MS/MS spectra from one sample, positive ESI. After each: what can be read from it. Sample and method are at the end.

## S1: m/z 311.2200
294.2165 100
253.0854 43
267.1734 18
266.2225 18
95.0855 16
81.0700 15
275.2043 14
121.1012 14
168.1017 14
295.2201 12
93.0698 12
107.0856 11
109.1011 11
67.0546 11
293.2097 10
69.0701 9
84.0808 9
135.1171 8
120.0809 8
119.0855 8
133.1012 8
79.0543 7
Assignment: Composition C18H31O4+; not identified further. RT 3.5 min.

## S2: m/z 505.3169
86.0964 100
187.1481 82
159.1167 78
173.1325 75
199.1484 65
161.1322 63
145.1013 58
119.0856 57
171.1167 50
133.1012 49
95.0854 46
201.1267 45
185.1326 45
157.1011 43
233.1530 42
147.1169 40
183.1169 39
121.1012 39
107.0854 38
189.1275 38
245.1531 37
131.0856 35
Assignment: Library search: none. Formula: undetermined. Small ions: 173.1325 C13H17+, 171.1167 C13H15+, 161.1322 C12H17+, 159.1167 C12H15+, 157.1011 C12H13+, 147.1169 C11H15+, 145.1013 C11H13+, 133.1012 C10H13+, 131.0856 C10H11+, 119.0856 C9H11+, 107.0854 C8H11+, 95.0854 C7H11+, 86.0964 C5H12N+. Possible markers: 86.0964 (leucine or isoleucine immonium). RT 3.5 min.

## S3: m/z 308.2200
308.2208 100 C18H30NO3+ precursor
263.0811 25
290.2108 24 C18H28NO2+
95.0855 12 C7H11+
281.0912 11
81.0700 10 C6H9+
273.1847 9 C18H25O2+
107.0855 8 C8H11+
93.0700 8 C7H9+
84.0809 7 C5H10N+
291.1992 7
109.1012 6 C8H13+
99.0804 6 C6H11O+
121.1013 6
86.0965 5 C5H12N+
123.0806 5 C8H11O+
105.0698 5 C8H9+
69.0701 5 C5H9+
119.0870 5
145.1013 5 C11H13+
147.1171 5 C11H15+
71.0858 4 C5H11+
Assignment: Ion formula probably C18H30NO3+. RT 3.4 min.

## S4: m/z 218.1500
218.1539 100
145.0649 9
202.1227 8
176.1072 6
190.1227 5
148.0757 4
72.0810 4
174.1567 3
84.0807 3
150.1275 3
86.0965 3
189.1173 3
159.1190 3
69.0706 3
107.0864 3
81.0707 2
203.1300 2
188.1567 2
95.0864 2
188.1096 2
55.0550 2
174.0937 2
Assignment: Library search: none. Formula: undetermined. Small ions: 150.1275 C10H16N+, 86.0965 C5H12N+, 84.0807 C5H10N+, 81.0707 C6H9+, 72.0810 C4H10N+, 69.0706 C5H9+, 55.0550 C4H7+. Possible markers: 86.0965 (leucine or isoleucine immonium), 84.0807 (lysine or pipecolate immonium). RT 3.5 min.

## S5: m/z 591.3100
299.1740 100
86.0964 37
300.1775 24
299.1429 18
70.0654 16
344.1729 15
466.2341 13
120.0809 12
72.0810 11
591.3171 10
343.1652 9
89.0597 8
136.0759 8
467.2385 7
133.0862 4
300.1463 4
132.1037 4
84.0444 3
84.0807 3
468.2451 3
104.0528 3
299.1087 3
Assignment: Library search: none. Formula: undetermined. Small ions: 120.0809 C8H10N+, 89.0597 C4H9O2+, 86.0964 C5H12N+, 72.0810 C4H10N+, 70.0654 C4H8N+. Possible markers: 86.0964 (leucine or isoleucine immonium), 70.0654 (proline immonium). RT 3.5 min.

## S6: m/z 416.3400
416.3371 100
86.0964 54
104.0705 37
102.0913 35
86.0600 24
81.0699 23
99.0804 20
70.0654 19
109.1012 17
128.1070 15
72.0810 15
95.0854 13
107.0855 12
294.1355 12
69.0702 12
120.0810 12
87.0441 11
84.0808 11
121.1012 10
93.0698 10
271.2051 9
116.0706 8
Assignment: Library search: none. Tentative formulas, best first: C23H46NO5+ (92% of fragment height). Small ions: 120.0810 C8H10N+, 116.0706 C5H10NO2+, 109.1012 C8H13+, 107.0855 C8H11+, 104.0705 C4H10NO2+, 95.0854 C7H11+, 93.0698 C7H9+, 87.0441 C4H7O2+, 86.0964 C5H12N+, 86.0600 C4H8NO+, 84.0808 C5H10N+, 81.0699 C6H9+, 72.0810 C4H10N+, 70.0654 C4H8N+, 69.0702 C5H9+. Possible markers: 120.0810 (phenylalanine immonium), 86.0964 (leucine or isoleucine immonium), 84.0808 (lysine or pipecolate immonium). RT 3.5 min.

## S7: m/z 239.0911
207.0652 100 C11H11O4+
175.0390 86 C10H7O3+
147.0441 30 C9H7O2+ coumaroyl acylium
119.0492 27 C8H7O+
208.0685 15
176.0423 11
91.0541 8 C7H7+ benzyl/tropylium
192.0415 5
148.0474 3
120.0524 3
194.1172 2
179.0700 2
69.0700 2
212.0816 1
157.0394 1
81.0699 1
209.0702 1
95.0855 1
93.0695 1
197.0811 1
126.0549 1
Assignment: Likely Methyl sinapate, COC(=O)C=Cc1cc(OC)c(O)c(OC)c1 (C12H14O5, [M+H]+). RT 3.5 min.
Possible structures for C12H14O5 [M+H]+ (probability): Methyl sinapate, COC(=O)C=Cc1cc(OC)c(O)c(OC)c1 (76%); methyl 5-hydroxy-4-methoxy-2-(1-methoxyethenyl)benzoate, C=C(OC)c1cc(OC)c(O)cc1C(=O)OC (7%); not listed (17%)

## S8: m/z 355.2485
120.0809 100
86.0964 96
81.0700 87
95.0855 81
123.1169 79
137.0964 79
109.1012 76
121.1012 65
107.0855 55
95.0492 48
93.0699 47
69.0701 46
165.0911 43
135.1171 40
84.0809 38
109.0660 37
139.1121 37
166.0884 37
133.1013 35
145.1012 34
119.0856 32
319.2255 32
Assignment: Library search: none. Tentative formulas, best first: C21H31N4O+ (96% of fragment height); C19H36N2O2P+ (96% of fragment height). If right, neutral C21H30N4O, [M+H]+. Under C21H31N4O+: fragment formulas: 145.1012 C11H13+, 139.1121 C9H15O+, 137.0964 C9H13O+, 135.1171 C10H15+, 133.1013 C10H13+, 123.1169 C9H15+, 120.0809 C8H10N+, 119.0856 C9H11+, 109.1012 C8H13+, 109.0660 C7H9O+, 107.0855 C8H11+, 95.0855 C7H11+, 95.0492 C6H7O+, 93.0699 C7H9+, 86.0964 C5H12N+, 84.0809 C5H10N+, 81.0700 C6H9+, 69.0701 C5H9+. RT 3.5 min.

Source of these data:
Sample origin: Mus musculus
MS platform: Q Exactive
Study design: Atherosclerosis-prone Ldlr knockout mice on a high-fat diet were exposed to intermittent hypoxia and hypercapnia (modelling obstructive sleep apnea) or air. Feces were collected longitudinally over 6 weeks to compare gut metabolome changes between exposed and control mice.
Genotype: Ldlr knockout
Health: healthy
Time: age 10 weeks
Material: feces
Treatment: air (control)
Medium: high-fat diet
Method: RPLC positive mode Q Exactive
Study: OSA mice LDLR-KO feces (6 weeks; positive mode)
